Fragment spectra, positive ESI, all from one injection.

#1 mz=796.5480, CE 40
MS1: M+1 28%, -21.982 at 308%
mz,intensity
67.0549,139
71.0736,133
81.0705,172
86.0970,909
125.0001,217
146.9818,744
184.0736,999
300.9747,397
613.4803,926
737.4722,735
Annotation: Tentative composition C42H80NNaO9P+. (p = 0.83). It comes off at 580 s.
Peak formulas, by exact mass: 67.0549 = C5H7+ | 81.0705 = C6H9+ | 86.0970 = C5H12N+ | 146.9818 = C2H5NaO4P+ | 737.4722 = C39H71NaO9P+ loss of C3H9N

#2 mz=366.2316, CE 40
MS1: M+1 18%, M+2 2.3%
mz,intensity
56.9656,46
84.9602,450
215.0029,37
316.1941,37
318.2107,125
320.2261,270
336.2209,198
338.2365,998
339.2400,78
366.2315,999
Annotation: Losses from the precursor: CO to 338.2365, CH2O to 336.2209, CH2O2 to 320.2261. It comes off at 587 s.

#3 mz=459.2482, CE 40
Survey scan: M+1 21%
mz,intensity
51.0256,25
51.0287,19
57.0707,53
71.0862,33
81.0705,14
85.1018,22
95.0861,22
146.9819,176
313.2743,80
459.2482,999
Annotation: Tentative composition C21H41NaO7P+. (p = 0.59). It comes off at 586 s.
Candidates for C21H41O7P [M+Na]+, with the chance of each: CCCCCCCCCCCCCCCC(=O)OCC(O)COP1(=O)OCCO1 (in silico), p=0.12 | not listed, p=0.88
Peak formulas, by exact mass: 57.0707 = C4H9+ | 71.0862 = C5H11+ | 81.0705 = C6H9+ | 85.1018 = C6H13+ | 95.0861 = C7H11+ | 146.9819 = C2H5NaO4P+ | 313.2743 = C19H37O3+ loss of C2H4NaO4P | 459.2482 = C21H41NaO7P+ precursor

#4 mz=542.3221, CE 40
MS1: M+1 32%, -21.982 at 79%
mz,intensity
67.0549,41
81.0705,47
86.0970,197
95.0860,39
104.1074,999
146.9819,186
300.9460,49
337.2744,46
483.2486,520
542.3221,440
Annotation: Ion C26H50NNaO7P+, likely [M+Na]+ of C26H50NO7P; structure open. Likely class: Glycerophospholipids. (p = 0.97). It comes off at 583 s.
Peak formulas, by exact mass: 67.0549 = C5H7+ | 81.0705 = C6H9+ | 86.0970 = C5H12N+ | 104.1074 = C5H14NO+ | 146.9819 = C2H5NaO4P+ | 337.2744 = C21H37O3+ | 483.2486 = C23H41NaO7P+ loss of C3H9N | 542.3221 = C26H50NNaO7P+ precursor

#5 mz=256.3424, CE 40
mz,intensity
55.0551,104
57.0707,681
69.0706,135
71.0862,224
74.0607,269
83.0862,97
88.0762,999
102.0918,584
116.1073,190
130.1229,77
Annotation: By mass alone: 55.0551 C4H7+. The spectrum may be mixed. It comes off at 580 s.

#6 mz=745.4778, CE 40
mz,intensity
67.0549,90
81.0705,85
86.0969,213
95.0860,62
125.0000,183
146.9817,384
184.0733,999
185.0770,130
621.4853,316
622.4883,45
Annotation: By mass alone: 95.0860 C7H11+, 86.0969 C5H12N+, 81.0705 C6H9+, 67.0549 C5H7+. The spectrum may be mixed. It comes off at 584 s.

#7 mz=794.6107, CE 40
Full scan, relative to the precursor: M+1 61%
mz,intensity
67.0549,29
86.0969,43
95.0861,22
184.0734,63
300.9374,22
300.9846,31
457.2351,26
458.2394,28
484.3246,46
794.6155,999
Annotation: By mass alone: 95.0861 C7H11+, 86.0969 C5H12N+, 67.0549 C5H7+. It comes off at 582 s.

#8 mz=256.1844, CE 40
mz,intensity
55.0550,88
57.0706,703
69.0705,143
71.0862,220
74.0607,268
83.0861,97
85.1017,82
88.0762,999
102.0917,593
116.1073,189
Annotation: By mass alone: 85.1017 C6H13+, 83.0861 C6H11+, 71.0862 C5H11+, 69.0705 C5H9+, 57.0706 C4H9+, 55.0550 C4H7+. The spectrum may be mixed. It comes off at 581 s.

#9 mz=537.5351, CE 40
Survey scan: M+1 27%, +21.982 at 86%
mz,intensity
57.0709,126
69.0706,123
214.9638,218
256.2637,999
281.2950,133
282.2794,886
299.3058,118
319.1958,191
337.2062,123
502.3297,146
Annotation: Ion C34H69N2O2+, likely [M+H]+ of C34H68N2O2; structure open. (p = 0.81). It comes off at 582 s.
Candidates for C34H68N2O2 [M+H]+, with the chance of each: N-[2-(hexadecanoylamino)ethyl]hexadecanamide, CCCCCCCCCCCCCCCC(=O)NCCNC(=O)CCCCCCCCCCCCCCC, p=0.30 | 18-(hexadecanoylamino)octadecanamide, CCCCCCCCCCCCCCCC(=O)NCCCCCCCCCCCCCCCCCC(N)=O, p=0.28 | 2-[2-(hexadecanoylamino)ethyl]hexadecanamide, CCCCCCCCCCCCCCCC(=O)NCCC(CCCCCCCCCCCCCC)C(N)=O, p=0.05 | not listed, p=0.37
Peak formulas, by exact mass: 57.0709 = C4H9+ | 69.0706 = C5H9+ | 256.2637 = C16H34NO+ | 281.2950 = C18H37N2+ | 282.2794 = C18H36NO+ | 299.3058 = C18H39N2O+

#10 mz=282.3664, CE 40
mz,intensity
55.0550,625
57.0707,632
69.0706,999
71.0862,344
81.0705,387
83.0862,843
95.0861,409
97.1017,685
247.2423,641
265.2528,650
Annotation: By mass alone: 81.0705 C6H9+, 71.0862 C5H11+, 69.0706 C5H9+, 57.0707 C4H9+, 55.0550 C4H7+. The spectrum may be mixed. It comes off at 587 s.

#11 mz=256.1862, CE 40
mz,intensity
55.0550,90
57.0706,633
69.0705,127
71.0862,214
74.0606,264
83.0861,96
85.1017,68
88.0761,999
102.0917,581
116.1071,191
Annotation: By mass alone: 85.1017 C6H13+, 83.0861 C6H11+, 71.0862 C5H11+, 69.0705 C5H9+, 57.0706 C4H9+, 55.0550 C4H7+. The spectrum may be mixed. It comes off at 580 s.

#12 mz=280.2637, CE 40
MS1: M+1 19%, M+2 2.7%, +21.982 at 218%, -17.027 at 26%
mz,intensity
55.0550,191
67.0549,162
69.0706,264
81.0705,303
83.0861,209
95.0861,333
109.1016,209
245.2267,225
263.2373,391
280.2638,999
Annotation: Tentatively the lipid FA 18:2 amide (C18H33NO, [M+H]+). (p = 0.51). It comes off at 584 s.
Peak formulas, by exact mass: 55.0550 = C4H7+ | 67.0549 = C5H7+ | 69.0706 = C5H9+ | 81.0705 = C6H9+ loss of C12H25NO | 83.0861 = C6H11+ loss of C12H23NO | 95.0861 = C7H11+ loss of C11H23NO | 109.1016 = C8H13+ loss of C10H21NO | 245.2267 = C18H29+ loss of H2O + NH3 | 263.2373 = C18H31O+ loss of NH3 | 280.2638 = C18H34NO+ precursor

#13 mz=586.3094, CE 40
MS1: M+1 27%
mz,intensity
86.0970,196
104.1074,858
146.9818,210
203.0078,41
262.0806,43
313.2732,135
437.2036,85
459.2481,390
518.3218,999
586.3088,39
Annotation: By mass alone: 104.1074 C5H14NO+, 86.0970 C5H12N+. Commonly read as 104.1074 (choline), 86.0970 (leucine or isoleucine immonium), though other structures fit. It comes off at 584 s.

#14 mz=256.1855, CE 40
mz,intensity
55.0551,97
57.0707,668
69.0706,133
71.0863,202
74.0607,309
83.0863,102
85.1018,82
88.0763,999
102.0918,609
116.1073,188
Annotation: By mass alone: 85.1018 C6H13+, 83.0863 C6H11+, 71.0863 C5H11+, 69.0706 C5H9+, 57.0707 C4H9+, 55.0551 C4H7+. The spectrum may be mixed. It comes off at 582 s.

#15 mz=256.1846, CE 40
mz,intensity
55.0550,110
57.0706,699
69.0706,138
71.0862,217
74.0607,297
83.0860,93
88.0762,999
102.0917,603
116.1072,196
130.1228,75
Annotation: By mass alone: 83.0860 C6H11+, 71.0862 C5H11+, 69.0706 C5H9+, 57.0706 C4H9+, 55.0550 C4H7+. The spectrum may be mixed. It comes off at 579 s.

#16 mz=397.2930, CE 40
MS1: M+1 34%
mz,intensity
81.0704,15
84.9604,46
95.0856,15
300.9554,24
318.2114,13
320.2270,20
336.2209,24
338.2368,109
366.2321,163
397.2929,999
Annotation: By mass alone: 95.0856 C7H11+, 81.0704 C6H9+. It comes off at 585 s.

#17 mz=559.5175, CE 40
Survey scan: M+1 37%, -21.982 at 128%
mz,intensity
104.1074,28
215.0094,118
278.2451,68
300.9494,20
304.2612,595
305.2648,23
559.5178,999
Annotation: Ion C34H68N2NaO2+, likely [M+Na]+ of C34H68N2O2; structure open. (p = 0.73). It comes off at 586 s.
Candidates for C34H68N2O2 [M+Na]+, with the chance of each: N-[1-(hexadecanoylamino)ethyl]hexadecanamide, CCCCCCCCCCCCCCCC(=O)NC(C)NC(=O)CCCCCCCCCCCCCCC, p=0.48 | not listed, p=0.52
Peak formulas, by exact mass: 104.1074 = C5H14NO+ | 278.2451 = C16H33NNaO+ | 304.2612 = C18H35NNaO+ | 559.5178 = C34H68N2NaO2+ precursor

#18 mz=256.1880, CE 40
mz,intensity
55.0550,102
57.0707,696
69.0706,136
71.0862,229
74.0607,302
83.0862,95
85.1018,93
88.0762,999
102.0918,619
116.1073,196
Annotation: By mass alone: 116.1073 C6H14NO+, 102.0918 C5H12NO+, 88.0762 C4H10NO+, 85.1018 C6H13+, 74.0607 C3H8NO+, 71.0862 C5H11+, 57.0707 C4H9+, 55.0550 C4H7+. The spectrum may be mixed. It comes off at 579 s.

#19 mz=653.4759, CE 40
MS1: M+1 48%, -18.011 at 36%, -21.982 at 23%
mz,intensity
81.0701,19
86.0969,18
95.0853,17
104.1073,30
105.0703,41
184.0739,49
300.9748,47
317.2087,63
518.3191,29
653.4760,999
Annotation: By mass alone: 105.0703 C8H9+, 104.1073 C5H14NO+, 95.0853 C7H11+, 86.0969 C5H12N+, 81.0701 C6H9+. Commonly read as 104.1073 (choline), though other structures fit. It comes off at 586 s.

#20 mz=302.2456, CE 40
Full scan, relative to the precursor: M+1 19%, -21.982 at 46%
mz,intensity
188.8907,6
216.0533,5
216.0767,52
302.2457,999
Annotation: Composition C18H33NNaO+; not identified further. Another ion of the same compound would help confirm this. It comes off at 579 s.

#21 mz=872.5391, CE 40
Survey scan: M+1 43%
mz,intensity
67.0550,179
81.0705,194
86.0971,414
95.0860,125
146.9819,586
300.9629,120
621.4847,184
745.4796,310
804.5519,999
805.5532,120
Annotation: By mass alone: 95.0860 C7H11+, 86.0971 C5H12N+, 81.0705 C6H9+, 67.0550 C5H7+. Commonly read as 86.0971 (leucine or isoleucine immonium), though other structures fit. It comes off at 582 s.

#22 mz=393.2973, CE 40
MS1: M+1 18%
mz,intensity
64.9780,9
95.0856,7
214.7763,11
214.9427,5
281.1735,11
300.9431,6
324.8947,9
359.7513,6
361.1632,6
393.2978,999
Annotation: Tentative composition C22H42NaO4+. It comes off at 582 s.

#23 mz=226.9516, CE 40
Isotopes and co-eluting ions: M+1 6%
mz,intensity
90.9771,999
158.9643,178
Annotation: Reads as salt cluster ion (C3HO4F3Na3+). (p = 0.97). It comes off at 582 s.

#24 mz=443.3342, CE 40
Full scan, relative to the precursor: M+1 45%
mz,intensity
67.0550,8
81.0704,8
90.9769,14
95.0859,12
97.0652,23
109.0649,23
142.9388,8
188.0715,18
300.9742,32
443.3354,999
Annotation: By mass alone: 109.0649 C7H9O+, 97.0652 C6H9O+, 95.0859 C7H11+, 81.0704 C6H9+, 67.0550 C5H7+. It comes off at 582 s.

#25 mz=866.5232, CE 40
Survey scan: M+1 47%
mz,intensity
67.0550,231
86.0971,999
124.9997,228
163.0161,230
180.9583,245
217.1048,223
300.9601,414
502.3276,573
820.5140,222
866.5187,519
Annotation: By mass alone: 86.0971 C5H12N+, 67.0550 C5H7+. It comes off at 585 s.

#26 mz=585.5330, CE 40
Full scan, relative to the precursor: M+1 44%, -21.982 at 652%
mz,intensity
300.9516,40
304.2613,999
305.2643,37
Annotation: Tentative composition C36H70N2NaO2+. (p = 0.89). It comes off at 587 s.
Peak formulas, by exact mass: 304.2613 = C18H35NNaO+

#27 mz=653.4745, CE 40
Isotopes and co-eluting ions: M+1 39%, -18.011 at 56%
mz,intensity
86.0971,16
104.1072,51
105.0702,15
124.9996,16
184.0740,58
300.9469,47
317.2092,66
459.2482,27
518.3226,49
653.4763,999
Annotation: By mass alone: 105.0702 C8H9+, 104.1072 C5H14NO+, 86.0971 C5H12N+. Commonly read as 104.1072 (choline), though other structures fit. It comes off at 585 s.

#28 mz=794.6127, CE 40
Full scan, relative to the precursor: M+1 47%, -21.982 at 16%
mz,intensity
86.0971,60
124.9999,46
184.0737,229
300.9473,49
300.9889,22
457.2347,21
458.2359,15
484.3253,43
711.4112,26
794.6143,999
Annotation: By mass alone: 86.0971 C5H12N+. It comes off at 586 s.

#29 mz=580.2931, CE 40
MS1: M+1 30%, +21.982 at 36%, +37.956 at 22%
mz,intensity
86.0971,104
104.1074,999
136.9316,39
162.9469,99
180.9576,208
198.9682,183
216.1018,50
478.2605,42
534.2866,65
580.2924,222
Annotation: By mass alone: 104.1074 C5H14NO+, 86.0971 C5H12N+. Commonly read as 104.1074 (choline), though other structures fit. It comes off at 585 s.

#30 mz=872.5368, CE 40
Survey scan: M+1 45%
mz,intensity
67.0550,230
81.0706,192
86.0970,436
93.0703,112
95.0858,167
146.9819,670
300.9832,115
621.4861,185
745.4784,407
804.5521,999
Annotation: By mass alone: 95.0858 C7H11+, 93.0703 C7H9+, 86.0970 C5H12N+, 81.0706 C6H9+, 67.0550 C5H7+. Commonly read as 86.0970 (leucine or isoleucine immonium), though other structures fit. It comes off at 579 s.

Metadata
Species: Triticum aestivum
Acquired on: Thermo Q Exactive HF-X Orbitrap
Run details: method: positive polarity, C18; extract: 80% methanol; material: grain; strain: Zhengmai 7698; cultivar: ZM7698; chromatography: Reversed phase; Thermo Hypersil GOLD C18 (100 x 2.1mm, 1.9um)
Study: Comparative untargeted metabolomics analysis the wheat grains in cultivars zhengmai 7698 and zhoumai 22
